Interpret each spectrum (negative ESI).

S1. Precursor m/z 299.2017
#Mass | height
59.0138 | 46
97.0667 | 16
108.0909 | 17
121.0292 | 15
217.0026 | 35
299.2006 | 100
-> Composition C20H27O2-; not identified further. This scan alone may not settle the call. (p = 0.92) The spectrum may be mixed. Eluted at 21.7 min. Collision energy 30.
Peaks: 59.0138: C2H3O2-; 97.0667: C6H9O-; 121.0292: C7H5O2- (loss of C13H22); 299.2006: C20H27O2- precursor

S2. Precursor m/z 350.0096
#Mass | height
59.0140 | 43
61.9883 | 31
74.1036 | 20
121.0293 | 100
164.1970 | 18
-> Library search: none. Formula: undetermined. Eluted at 21.8 min. Collision energy 30.

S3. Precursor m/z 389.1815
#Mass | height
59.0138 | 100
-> Composition C18H29O9-; not identified further. This scan alone may not settle the call. (p = 0.91) The spectrum may be mixed. Eluted at 21.1 min. Collision energy 30.
Peaks: 59.0138: C2H3O2-

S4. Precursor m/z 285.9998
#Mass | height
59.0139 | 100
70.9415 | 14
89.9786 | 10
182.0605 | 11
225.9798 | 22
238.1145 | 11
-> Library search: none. Formula: undetermined. The spectrum may be mixed. Eluted at 20.6 min. Collision energy 30.

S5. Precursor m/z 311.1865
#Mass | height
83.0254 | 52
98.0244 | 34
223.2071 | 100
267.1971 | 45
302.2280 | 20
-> C17H27O5-; most likely C17H28O5 as [M-H]-. No structure assigned. This scan alone may not settle the call. (p = 0.70) The spectrum may be mixed. Eluted at 21.7 min. Collision energy 30.
Peaks: 223.2071: C15H27O- (loss of C2O4); 267.1971: C16H27O3- (loss of CO2)
Structure candidates for C17H28O5 [M-H]-, most likely first: 0.42 COC(C)(C)CCCC(C)CC=C(C(=O)O)C(C)=CC(=O)O; 0.06 5-oxo-2-(1-oxododecan-2-yl)oxolane-2-carboxylic acid, CCCCCCCCCCC(C=O)C1(C(=O)O)CCC(=O)O1; 0.52 none of these

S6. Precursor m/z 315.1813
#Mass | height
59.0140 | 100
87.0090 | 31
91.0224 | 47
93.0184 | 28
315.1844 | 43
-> Composition C16H27O6-; not identified further. This scan alone may not settle the call. (p = 0.91) The spectrum may be mixed. Eluted at 21.1 min. Collision energy 30.
Peaks: 59.0140: C2H3O2-; 87.0090: C3H3O3-; 93.0184: C2H5O4-; 315.1844: C16H27O6- precursor

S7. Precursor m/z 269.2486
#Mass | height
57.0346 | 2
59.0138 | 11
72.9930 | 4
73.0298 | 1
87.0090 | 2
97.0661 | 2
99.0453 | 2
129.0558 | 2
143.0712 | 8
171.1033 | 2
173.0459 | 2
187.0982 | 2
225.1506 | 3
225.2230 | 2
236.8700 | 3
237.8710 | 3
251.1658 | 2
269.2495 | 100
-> Composition C17H33O2-; not identified further. The spectrum may be mixed. Eluted at 21.0 min. Collision energy 30.

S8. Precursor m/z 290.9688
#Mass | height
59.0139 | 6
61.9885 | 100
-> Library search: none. Ranked ion formulas (unconfirmed): C8H5Cl2N4O4-, score 0.08. Eluted at 21.7 min. Collision energy 30.

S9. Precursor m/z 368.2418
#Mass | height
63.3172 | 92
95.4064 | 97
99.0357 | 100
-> Best ion formula, uncertain: C18H35NNaO5-. This ion alone may not settle the call. Some main peaks are unassigned, so the spectrum may be mixed. Eluted at 20.9 min. Collision energy 30.

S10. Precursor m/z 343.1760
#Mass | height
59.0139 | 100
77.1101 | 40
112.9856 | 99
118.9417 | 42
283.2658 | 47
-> Best ion formula, uncertain: C17H27O7-. Some main peaks are unassigned, so the spectrum may be mixed. The spectrum may be mixed. Eluted at 21.0 min. Collision energy 30.

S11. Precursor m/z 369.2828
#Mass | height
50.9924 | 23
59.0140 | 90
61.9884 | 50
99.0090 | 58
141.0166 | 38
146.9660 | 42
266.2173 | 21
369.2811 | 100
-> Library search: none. Formula: undetermined. The spectrum may be mixed. Eluted at 23.3 min. Collision energy 30.

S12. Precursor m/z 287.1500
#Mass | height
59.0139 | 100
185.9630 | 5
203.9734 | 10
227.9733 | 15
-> Best ion formula, uncertain: C14H23O6-. (p = 0.57) The spectrum may be mixed. Eluted at 21.0 min. Collision energy 30.
Peaks: 59.0139: C2H3O2-

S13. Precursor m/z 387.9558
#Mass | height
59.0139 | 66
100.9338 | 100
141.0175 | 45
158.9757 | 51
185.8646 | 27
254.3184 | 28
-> Likely inorganic or metal-containing ion. (p = 0.80) The spectrum may be mixed. Eluted at 22.3 min. Collision energy 30.

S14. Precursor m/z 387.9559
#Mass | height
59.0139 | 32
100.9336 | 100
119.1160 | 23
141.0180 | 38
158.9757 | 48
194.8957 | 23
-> Likely inorganic or metal-containing ion. (p = 0.80) The spectrum may be mixed. Eluted at 22.7 min. Collision energy 30.

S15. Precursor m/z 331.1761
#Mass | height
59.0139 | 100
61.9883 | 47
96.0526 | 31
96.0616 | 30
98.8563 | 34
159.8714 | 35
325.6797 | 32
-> Best ion formula, uncertain: C16H27O7-. This scan alone may not settle the call. Some main peaks are unassigned, so the spectrum may be mixed. Eluted at 21.9 min. Collision energy 30.

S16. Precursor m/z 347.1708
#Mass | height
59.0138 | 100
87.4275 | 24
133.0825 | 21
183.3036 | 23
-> Composition C16H27O8-; not identified further. This scan alone may not settle the call. (p = 0.94) The spectrum may be mixed. Eluted at 21.1 min. Collision energy 30.
Peaks: 59.0138: C2H3O2-

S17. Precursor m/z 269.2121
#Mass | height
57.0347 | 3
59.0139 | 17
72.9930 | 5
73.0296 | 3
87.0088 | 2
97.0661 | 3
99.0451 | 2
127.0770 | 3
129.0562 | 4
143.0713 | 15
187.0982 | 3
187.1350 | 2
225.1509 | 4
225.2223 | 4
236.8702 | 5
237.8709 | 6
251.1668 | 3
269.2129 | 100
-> Best ion formula, uncertain: C16H29O3-. (p = 0.68) The spectrum may be mixed. Eluted at 21.0 min. Collision energy 30.
Peaks: 57.0347: C3H5O-; 59.0139: C2H3O2-; 72.9930: C2HO3- (loss of C14H28); 73.0296: C3H5O2- (loss of C13H24O); 87.0088: C3H3O3- (loss of C13H26); 97.0661: C6H9O- (loss of C10H20O2); 99.0451: C5H7O2- (loss of C11H22O); 127.0770: C7H11O2- (loss of C9H18O); 129.0562: C6H9O3- (loss of C10H20); 143.0713: C7H11O3- (loss of C9H18); 187.1350: C10H19O3- (loss of C6H10); 225.2223: C15H29O- (loss of CO2); 269.2129: C16H29O3- precursor

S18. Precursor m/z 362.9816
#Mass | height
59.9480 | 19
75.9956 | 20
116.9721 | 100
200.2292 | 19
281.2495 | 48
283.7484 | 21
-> Probably not a sample metabolite as such: salt cluster ion, C8H12O8ClNa4-. This scan alone may not settle the call. (p = 0.87) The spectrum may be mixed. Eluted at 23.2 min. Collision energy 30.

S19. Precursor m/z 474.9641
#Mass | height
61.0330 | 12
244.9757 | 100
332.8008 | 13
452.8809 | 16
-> Likely inorganic or metal-containing ion. (p = 0.65). Eluted at 21.3 min. Collision energy 30.

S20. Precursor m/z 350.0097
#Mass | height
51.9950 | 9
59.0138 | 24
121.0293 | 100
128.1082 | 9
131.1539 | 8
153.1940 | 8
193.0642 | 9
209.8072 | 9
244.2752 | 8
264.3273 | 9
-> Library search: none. Ranked ion formulas (unconfirmed): C13H10N3O5P2-, score 0.16. Eluted at 21.1 min. Collision energy 30.

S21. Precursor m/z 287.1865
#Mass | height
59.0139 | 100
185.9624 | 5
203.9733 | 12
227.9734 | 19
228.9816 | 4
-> Best ion formula, uncertain: C15H27O5-. This ion alone may not settle the call. (p = 0.78) The spectrum may be mixed. Eluted at 21.1 min. Collision energy 30.
Peaks: 59.0139: C2H3O2-

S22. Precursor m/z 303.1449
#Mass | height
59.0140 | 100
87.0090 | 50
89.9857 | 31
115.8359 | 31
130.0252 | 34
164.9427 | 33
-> Composition C14H23O7-; not identified further. This scan alone may not settle the call. (p = 0.96) The spectrum may be mixed. Eluted at 21.1 min. Collision energy 30.
Peaks: 59.0140: C2H3O2-; 87.0090: C3H3O3-

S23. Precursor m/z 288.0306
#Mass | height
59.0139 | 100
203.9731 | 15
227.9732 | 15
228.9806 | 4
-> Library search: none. Ranked ion formulas (unconfirmed): C7H15NO7PS-, score 0.12. The spectrum may be mixed. Eluted at 22.7 min. Collision energy 30.

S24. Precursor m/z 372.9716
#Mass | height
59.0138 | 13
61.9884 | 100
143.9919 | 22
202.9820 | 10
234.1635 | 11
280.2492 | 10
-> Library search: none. Ranked ion formulas (unconfirmed): C13H10ClN2O5S2-, score 0.23. The spectrum may be mixed. Eluted at 21.7 min. Collision energy 30.

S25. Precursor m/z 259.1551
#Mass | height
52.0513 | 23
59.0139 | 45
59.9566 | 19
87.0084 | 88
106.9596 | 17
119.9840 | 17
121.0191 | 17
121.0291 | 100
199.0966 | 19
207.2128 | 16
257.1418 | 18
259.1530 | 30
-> Composition C13H23O5-; not identified further. This scan alone may not settle the call. (p = 0.97) The spectrum may be mixed. Eluted at 20.8 min. Collision energy 30.
Peaks: 59.0139: C2H3O2-; 87.0084: C3H3O3- (loss of C10H20O2); 121.0291: C7H5O2- (loss of C6H18O3); 259.1530: C13H23O5- precursor

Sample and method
Sample origin: Caenorhabditis elegans
Instrument: Thermo Orbitrap ID-X Tribrid
Preparation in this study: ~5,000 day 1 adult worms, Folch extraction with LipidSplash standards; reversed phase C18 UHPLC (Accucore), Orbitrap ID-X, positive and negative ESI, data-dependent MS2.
This injection: method: negative mode lipidomics, C18; time: day 1 adult; genotype: osm-8(dr170) mutant; material: whole worms (day 1 adults); medium: NGM plates with OP50, 51 mM NaCl
Project: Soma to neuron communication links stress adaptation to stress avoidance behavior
